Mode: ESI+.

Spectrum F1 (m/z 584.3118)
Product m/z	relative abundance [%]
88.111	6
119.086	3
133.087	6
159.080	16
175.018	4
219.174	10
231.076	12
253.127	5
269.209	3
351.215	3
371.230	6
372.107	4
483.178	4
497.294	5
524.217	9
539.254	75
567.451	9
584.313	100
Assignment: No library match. No confident formula. Mass differences fit C2H7N to 539.254. Fragments with one fitting formula: 88.111 C5H14N+. Elutes at 178 s.

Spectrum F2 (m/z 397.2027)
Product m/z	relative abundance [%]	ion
83.049	2	C5H7O+
88.113	7
100.116	3
107.081	3
109.107	3
119.087	41	C9H11+
133.066	11	C9H9O+
135.078	4
145.100	3	C11H13+
155.031	5
173.093	3
199.115	3
216.946	6
263.128	29	C15H19O4+
276.937	5
296.159	2
296.195	4
397.201	100	C24H29O5+ (precursor)
Assignment: Composition C24H29O5+; not identified further. This scan alone may not settle the call. Estimated probability 0.96. Elutes at 182 s.

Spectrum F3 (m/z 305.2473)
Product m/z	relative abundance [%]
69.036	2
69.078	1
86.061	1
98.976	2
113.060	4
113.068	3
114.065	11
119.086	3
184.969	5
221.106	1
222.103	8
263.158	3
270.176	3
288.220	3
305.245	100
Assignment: Composition C18H34NaO2+; not identified further. Another ion of the same compound would help confirm this. Elutes at 184 s.

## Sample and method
Sample origin: Rattus norvegicus
Sample: method: RP LC-QTOF; time: 106 week of age; material: plasma; treatment: 8 weeks exercise training; strain: low responder to training (LRT); sex: Female
Project: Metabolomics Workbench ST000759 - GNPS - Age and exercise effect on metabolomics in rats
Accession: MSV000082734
